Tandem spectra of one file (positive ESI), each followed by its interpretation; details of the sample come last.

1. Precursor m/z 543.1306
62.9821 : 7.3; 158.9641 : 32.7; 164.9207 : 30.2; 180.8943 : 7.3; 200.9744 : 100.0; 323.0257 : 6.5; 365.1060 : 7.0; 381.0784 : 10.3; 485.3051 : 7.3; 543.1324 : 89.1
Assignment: Tentative composition C21H28NaO15+. A better scan would help confirm this. Much of the strong signal is not assigned to this ion. RT 0.3 min.

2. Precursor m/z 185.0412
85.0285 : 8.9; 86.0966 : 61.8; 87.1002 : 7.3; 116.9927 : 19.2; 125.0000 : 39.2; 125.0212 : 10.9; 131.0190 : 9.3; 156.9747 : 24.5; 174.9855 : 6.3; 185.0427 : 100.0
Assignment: Losses from the precursor: C2H4O2 to 125.0212. Small ions: 85.0285 C4H5O2+. RT 0.2 min.

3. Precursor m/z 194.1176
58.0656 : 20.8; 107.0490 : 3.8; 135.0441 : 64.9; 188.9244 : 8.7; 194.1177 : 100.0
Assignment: Tentatively (4-carboxyphenyl)methyl-trimethylazanium, C[N+](C)(C)Cc1ccc(C(=O)O)cc1 or a related isomer (C11H16NO2, [M]+). RT 0.0 min.
Peaks: 194.1177 C11H16NO2+ (precursor); 135.0441 C8H7O2+ loss of C3H9N; 107.0490 C7H7O+ loss of C4H9NO; 58.0656 C3H8N+
Ranked candidates for C11H16NO2 [M]+: (4-carboxyphenyl)methyl-trimethylazanium, C[N+](C)(C)Cc1ccc(C(=O)O)cc1 0.34; (3-carboxyphenyl)methyl-trimethylazanium, C[N+](C)(C)Cc1cccc(C(=O)O)c1 0.06; not listed 0.60

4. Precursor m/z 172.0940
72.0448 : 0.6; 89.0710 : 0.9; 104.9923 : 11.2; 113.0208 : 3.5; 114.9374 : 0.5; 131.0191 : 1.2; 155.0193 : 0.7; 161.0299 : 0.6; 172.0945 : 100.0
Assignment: Losses from the precursor: C3H9N to 113.0208. RT 0.2 min.

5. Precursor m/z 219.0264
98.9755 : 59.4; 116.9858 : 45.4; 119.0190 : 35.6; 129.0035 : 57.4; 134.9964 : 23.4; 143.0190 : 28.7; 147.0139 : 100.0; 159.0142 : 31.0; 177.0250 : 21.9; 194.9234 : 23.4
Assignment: Not annotated. RT 0.3 min.

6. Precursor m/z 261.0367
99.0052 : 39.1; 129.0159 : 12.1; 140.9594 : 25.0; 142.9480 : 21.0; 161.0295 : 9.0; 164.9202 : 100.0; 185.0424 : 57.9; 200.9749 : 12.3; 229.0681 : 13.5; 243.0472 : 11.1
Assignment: Tentative composition C6H14O9P+. A better scan would help confirm this. RT 0.3 min.

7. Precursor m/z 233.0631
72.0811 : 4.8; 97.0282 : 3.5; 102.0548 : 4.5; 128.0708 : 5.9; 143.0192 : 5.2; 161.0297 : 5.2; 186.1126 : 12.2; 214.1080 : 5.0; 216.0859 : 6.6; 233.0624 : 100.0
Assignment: Small ions: 128.0708 C6H10NO2+, 102.0548 C4H8NO2+. RT 0.3 min.

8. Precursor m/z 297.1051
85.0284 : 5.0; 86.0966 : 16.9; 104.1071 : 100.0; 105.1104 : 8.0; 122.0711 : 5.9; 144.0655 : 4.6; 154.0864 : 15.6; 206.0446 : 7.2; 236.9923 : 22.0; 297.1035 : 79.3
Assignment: Small ions: 154.0864 C8H12NO2+, 122.0711 C6H8N3+, 104.1071 C5H14NO+, 86.0966 C5H12N+. Candidate ion formulas, none certain: C11H18N2NaO6+, score 0.09. RT 0.3 min.

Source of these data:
Mass spectrometer: Q Exactive
Method: C18 RP-UHPLC Q Exactive positive
Run type: blank
Dataset: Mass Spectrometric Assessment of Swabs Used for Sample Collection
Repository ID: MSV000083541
